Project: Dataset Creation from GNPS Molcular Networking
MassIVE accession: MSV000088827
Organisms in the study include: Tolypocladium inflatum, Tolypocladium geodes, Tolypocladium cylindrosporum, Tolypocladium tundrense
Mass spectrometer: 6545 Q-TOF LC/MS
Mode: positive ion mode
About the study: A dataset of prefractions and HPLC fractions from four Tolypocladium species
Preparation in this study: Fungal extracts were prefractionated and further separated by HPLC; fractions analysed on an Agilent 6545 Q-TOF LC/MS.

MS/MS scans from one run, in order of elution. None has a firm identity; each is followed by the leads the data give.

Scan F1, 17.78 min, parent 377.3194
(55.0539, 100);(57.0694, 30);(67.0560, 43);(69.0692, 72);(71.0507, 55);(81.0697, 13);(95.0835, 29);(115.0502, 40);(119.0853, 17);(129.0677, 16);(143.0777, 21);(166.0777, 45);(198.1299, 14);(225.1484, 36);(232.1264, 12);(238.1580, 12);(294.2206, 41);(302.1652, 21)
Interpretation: Ion formula probably C28H41+. A better scan would help confirm this. Some main peaks are unassigned, so the spectrum may be mixed.

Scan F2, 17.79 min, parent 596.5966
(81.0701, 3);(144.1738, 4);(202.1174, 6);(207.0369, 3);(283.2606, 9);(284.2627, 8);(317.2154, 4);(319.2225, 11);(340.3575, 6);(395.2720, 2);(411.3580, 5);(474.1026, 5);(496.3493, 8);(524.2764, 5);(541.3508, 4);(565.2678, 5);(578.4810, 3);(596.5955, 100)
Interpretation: The ion is C38H78NO3+. A better scan would help confirm this.

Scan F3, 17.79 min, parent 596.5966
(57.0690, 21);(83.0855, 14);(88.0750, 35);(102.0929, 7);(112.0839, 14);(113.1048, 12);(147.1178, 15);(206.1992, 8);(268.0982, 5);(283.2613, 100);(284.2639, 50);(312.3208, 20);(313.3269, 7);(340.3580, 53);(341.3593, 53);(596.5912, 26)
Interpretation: The ion is C38H78NO3+. A better scan would help confirm this. Estimated probability 0.97.
Peaks:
  m/z 596.5912 C38H78NO3+ (precursor)
  m/z 340.3580 C22H46NO+
  m/z 283.2613 C18H35O2+
  m/z 83.0855 C6H11+
  m/z 57.0690 C4H9+

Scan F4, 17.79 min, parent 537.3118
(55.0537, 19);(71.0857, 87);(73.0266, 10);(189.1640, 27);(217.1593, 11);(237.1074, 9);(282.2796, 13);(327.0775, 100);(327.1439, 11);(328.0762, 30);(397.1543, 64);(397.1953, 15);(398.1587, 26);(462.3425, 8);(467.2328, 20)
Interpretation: C33H46O4P+; most likely C33H45O4P as [M+H]+. No structure assigned. A better scan would help confirm this. Estimated probability 0.92.
Ranked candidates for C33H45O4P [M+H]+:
  tris[4-(2-methylbutan-2-yl)phenyl] phosphate, CCC(C)(C)c1ccc(OP(=O)(Oc2ccc(C(C)(C)CC)cc2)Oc2ccc(C(C)(C)CC)cc2)cc1 35%
  tris[2-(2-methylbutan-2-yl)phenyl] phosphate, CCC(C)(C)c1ccccc1OP(=O)(Oc1ccccc1C(C)(C)CC)Oc1ccccc1C(C)(C)CC 13%
  none of these 52%
Peaks:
  m/z 467.2328 C28H36O4P+ loss of C5H10
  m/z 397.1543 C23H26O4P+
  m/z 327.0775 C18H16O4P+
  m/z 217.1593 C15H21O+
  m/z 189.1640 C14H21+
  m/z 71.0857 C5H11+
  m/z 55.0537 C4H7+

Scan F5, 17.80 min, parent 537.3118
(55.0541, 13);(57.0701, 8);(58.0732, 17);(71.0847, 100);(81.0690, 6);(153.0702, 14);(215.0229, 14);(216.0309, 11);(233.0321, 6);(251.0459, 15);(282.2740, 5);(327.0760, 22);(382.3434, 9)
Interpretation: C33H46O4P+; most likely C33H45O4P as [M+H]+. No structure assigned. A better scan would help confirm this. Estimated probability 0.92.
Ranked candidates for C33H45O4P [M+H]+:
  tris[4-(2-methylbutan-2-yl)phenyl] phosphate, CCC(C)(C)c1ccc(OP(=O)(Oc2ccc(C(C)(C)CC)cc2)Oc2ccc(C(C)(C)CC)cc2)cc1 35%
  tris[2-(2-methylbutan-2-yl)phenyl] phosphate, CCC(C)(C)c1ccccc1OP(=O)(Oc1ccccc1C(C)(C)CC)Oc1ccccc1C(C)(C)CC 13%
  none of these 52%
Peaks:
  m/z 327.0760 C18H16O4P+
  m/z 251.0459 C12H12O4P+
  m/z 153.0702 C12H9+
  m/z 81.0690 C6H9+
  m/z 71.0847 C5H11+
  m/z 57.0701 C4H9+
  m/z 55.0541 C4H7+

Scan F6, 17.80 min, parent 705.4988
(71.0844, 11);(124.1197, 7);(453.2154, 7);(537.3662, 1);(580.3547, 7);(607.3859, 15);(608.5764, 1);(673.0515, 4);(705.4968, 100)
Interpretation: Ion formula probably C45H70O4P+. A better scan would help confirm this.

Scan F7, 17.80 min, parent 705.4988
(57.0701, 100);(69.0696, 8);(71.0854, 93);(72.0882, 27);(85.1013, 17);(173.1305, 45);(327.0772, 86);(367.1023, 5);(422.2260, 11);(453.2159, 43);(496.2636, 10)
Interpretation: Ion formula probably C45H70O4P+. A better scan would help confirm this. Estimated probability 0.71.
Ranked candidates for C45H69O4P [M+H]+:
  tris(4-nonylphenyl) phosphate, CCCCCCCCCc1ccc(OP(=O)(Oc2ccc(CCCCCCCCC)cc2)Oc2ccc(CCCCCCCCC)cc2)cc1 5%
  tris(2-nonylphenyl) phosphate, CCCCCCCCCc1ccccc1OP(=O)(Oc1ccccc1CCCCCCCCC)Oc1ccccc1CCCCCCCCC 5%
  none of these 90%
Peaks:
  m/z 453.2159 C27H34O4P+
  m/z 327.0772 C18H16O4P+
  m/z 85.1013 C6H13+
  m/z 71.0854 C5H11+
  m/z 69.0696 C5H9+
  m/z 57.0701 C4H9+

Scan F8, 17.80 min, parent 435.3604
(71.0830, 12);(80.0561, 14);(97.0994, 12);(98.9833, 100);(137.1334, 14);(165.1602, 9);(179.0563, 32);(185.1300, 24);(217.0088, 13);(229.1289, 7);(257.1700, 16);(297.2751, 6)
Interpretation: Tris(2-ethylhexyl)phosphate, CCCCC(CC)COP(=O)(OCC(CC)CCCC)OCC(CC)CCCC or a close isomer (C24H51O4P, [M+H]+). Some main peaks are unassigned, so the spectrum may be mixed.

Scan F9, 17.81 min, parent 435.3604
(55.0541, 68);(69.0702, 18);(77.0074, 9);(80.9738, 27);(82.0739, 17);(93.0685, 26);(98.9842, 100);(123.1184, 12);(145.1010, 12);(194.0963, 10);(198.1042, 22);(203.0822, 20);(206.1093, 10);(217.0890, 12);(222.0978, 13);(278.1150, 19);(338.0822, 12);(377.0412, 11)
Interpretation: C24H52O4P+; most likely C24H51O4P as [M+H]+. No structure assigned. Estimated probability 0.82.
Ranked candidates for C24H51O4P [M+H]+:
  Tris(2-ethylhexyl)phosphate, CCCCC(CC)COP(=O)(OCC(CC)CCCC)OCC(CC)CCCC 30%
  none of these 70%
Peaks:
  m/z 145.1010 C11H13+
  m/z 98.9842 H4O4P+
  m/z 80.9738 H2O3P+
  m/z 69.0702 C5H9+
  m/z 55.0541 C4H7+

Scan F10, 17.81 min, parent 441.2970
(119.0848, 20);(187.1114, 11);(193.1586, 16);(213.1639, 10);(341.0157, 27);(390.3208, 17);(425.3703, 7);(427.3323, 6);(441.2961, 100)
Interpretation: Ion formula probably C26H42NaO4+.

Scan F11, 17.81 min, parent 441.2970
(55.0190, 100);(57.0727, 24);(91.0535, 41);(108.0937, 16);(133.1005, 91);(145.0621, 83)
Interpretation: Ion formula probably C26H42NaO4+. A better scan would help confirm this. Estimated probability 0.70.
Ranked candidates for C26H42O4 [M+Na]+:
  Diisononyl phthalate, CC(C)CCCCCCOC(=O)c1ccccc1C(=O)OCCCCCCC(C)C 19%
  none of these 81%
Peaks:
  m/z 145.0621 C8H10NaO+
  m/z 133.1005 C10H13+
  m/z 91.0535 C7H7+

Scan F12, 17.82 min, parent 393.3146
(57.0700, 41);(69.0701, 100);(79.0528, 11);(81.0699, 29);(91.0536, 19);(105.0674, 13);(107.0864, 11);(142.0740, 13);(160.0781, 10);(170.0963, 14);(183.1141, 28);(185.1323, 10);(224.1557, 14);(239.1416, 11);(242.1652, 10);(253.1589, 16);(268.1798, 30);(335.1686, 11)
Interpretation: Ion formula probably C28H41O+. Estimated probability 0.88.
Peaks:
  m/z 253.1589 C18H21O+
  m/z 242.1652 C17H22O+•
  m/z 239.1416 C17H19O+
  m/z 224.1557 C17H20+•
  m/z 185.1323 C14H17+
  m/z 107.0864 C8H11+
  m/z 91.0536 C7H7+
  m/z 81.0699 C6H9+
  m/z 69.0701 C5H9+
  m/z 57.0700 C4H9+

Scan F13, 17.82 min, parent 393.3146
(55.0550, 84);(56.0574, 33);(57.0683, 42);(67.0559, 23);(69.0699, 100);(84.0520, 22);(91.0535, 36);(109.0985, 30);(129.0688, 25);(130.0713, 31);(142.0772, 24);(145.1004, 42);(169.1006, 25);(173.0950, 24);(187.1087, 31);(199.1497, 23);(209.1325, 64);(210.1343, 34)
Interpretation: Ion formula probably C28H41O+.

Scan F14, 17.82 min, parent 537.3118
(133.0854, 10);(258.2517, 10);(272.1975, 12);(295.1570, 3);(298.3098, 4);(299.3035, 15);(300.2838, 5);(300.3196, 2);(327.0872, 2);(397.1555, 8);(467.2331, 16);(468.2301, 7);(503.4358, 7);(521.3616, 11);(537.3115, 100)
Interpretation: Ion formula probably C33H46O4P+. A better scan would help confirm this.

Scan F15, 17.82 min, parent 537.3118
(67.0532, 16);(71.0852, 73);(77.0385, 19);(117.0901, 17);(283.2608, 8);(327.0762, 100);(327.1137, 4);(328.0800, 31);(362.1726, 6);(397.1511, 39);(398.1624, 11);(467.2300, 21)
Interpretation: C33H46O4P+; most likely C33H45O4P as [M+H]+. No structure assigned. A better scan would help confirm this. Estimated probability 0.92.
Ranked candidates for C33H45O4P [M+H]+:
  tris[4-(2-methylbutan-2-yl)phenyl] phosphate, CCC(C)(C)c1ccc(OP(=O)(Oc2ccc(C(C)(C)CC)cc2)Oc2ccc(C(C)(C)CC)cc2)cc1 35%
  tris[2-(2-methylbutan-2-yl)phenyl] phosphate, CCC(C)(C)c1ccccc1OP(=O)(Oc1ccccc1C(C)(C)CC)Oc1ccccc1C(C)(C)CC 13%
  none of these 52%
Peaks:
  m/z 398.1624 C23H27O4P+•
  m/z 327.1137 C19H20O3P+
  m/z 327.0762 C18H16O4P+
  m/z 77.0385 C6H5+
  m/z 71.0852 C5H11+
  m/z 67.0532 C5H7+

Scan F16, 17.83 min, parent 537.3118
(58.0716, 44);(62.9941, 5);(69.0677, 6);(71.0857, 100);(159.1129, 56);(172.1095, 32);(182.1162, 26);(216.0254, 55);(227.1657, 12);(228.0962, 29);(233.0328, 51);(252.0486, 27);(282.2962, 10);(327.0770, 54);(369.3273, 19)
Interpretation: Ion formula probably C33H46O4P+. A better scan would help confirm this. Some main peaks are unassigned, so the spectrum may be mixed.

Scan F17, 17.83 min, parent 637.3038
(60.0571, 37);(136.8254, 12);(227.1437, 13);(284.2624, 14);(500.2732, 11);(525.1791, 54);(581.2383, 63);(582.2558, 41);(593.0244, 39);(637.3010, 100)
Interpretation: Tentatively CC(C)c1c(C(=O)Nc2ccccc2)c(-c2ccccc2)c(-c2ccc(F)cc2)n1CCC(O)CC(O)CC(=O)OC(C)(C)C (C37H43FN2O5, [M+Na]+). Estimated probability 0.53.
Ranked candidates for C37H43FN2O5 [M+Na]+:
  CC(C)c1c(C(=O)Nc2ccccc2)c(-c2ccccc2)c(-c2ccc(F)cc2)n1CCC(O)CC(O)CC(=O)OC(C)(C)C 53%
  none of these 47%
Peaks:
  m/z 637.3010 C37H43FN2NaO5+ (precursor)
  m/z 581.2383 C33H35FN2NaO5+ loss of C4H8
  m/z 525.1791 C29H27FN2NaO5+

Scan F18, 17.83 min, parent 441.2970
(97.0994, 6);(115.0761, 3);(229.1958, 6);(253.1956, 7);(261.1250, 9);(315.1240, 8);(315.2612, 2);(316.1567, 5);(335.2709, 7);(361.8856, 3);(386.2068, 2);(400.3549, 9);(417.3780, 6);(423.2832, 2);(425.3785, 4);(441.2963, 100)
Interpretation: Ion formula probably C26H42NaO4+. A better scan would help confirm this.

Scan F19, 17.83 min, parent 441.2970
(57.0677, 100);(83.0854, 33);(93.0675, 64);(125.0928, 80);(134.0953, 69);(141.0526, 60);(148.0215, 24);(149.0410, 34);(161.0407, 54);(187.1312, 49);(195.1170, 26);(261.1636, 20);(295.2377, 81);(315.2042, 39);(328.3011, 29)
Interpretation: Ion formula probably C26H42NaO4+. A better scan would help confirm this.

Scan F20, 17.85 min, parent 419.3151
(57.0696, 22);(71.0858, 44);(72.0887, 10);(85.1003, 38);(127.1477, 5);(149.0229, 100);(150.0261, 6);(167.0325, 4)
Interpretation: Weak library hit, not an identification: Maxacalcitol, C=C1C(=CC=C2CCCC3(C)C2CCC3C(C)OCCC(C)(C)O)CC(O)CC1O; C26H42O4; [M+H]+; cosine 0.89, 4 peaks. Tentative formulas, best first: C26H43O4+ 0.80. The first would be C26H42O4 as [M+H]+. Assuming C26H43O4+: fragment formulas: 149.0229 C8H5O3+, 127.1477 C9H19+, 85.1003 C6H13+, 71.0858 C5H11+, 57.0696 C4H9+.

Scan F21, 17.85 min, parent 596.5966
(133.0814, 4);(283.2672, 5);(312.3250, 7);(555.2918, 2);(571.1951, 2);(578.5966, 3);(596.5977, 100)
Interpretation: Ion formula probably C38H78NO3+.

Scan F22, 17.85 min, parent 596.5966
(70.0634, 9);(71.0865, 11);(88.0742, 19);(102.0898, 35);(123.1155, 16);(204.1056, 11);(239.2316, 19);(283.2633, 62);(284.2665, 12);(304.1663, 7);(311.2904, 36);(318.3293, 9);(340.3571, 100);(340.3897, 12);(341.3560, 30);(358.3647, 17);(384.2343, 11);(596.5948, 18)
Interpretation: The ion is C38H78NO3+. A better scan would help confirm this.

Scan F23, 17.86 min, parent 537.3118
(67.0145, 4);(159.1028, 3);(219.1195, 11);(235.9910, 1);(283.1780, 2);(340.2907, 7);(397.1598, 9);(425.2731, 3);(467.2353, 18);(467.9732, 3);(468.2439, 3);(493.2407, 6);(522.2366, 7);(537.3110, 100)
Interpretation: Ion formula probably C33H46O4P+. A better scan would help confirm this.

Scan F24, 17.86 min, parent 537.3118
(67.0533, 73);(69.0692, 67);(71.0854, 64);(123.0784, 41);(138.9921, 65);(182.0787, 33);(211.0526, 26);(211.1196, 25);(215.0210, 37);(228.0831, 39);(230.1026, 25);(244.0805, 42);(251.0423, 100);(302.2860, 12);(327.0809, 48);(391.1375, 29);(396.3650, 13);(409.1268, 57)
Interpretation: The ion is C33H46O4P+. A better scan would help confirm this. Some main peaks are unassigned, so the spectrum may be mixed.

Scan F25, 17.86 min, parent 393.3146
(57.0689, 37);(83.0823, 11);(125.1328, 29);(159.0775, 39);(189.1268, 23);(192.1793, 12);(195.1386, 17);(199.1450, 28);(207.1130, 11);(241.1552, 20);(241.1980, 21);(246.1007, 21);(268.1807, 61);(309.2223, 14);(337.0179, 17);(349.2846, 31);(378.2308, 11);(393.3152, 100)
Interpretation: Ion formula probably C28H41O+. A better scan would help confirm this.
